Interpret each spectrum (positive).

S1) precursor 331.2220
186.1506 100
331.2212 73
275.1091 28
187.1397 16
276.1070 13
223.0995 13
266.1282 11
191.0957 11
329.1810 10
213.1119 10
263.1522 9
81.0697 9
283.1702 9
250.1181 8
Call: Ion formula probably C16H31N2O5+. This scan alone may not settle the call. Eluted at 132 s.

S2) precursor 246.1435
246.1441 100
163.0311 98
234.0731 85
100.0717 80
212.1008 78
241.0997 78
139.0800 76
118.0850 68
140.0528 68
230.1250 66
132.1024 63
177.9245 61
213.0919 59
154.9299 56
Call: Ion formula probably C10H20N3O4+. This scan alone may not settle the call. Eluted at 43 s.

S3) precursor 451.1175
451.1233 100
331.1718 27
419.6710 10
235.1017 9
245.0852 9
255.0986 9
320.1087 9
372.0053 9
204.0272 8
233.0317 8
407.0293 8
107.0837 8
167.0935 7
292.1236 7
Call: Formula: undetermined. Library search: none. Eluted at 123 s.

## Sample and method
Species: Homo sapiens
Acquired on: maXis
Study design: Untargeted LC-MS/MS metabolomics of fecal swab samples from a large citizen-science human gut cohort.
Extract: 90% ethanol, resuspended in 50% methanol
Clinical group: unhealthy (not otherwise specified)
Material: feces
Project: AmericanGut3K dataset
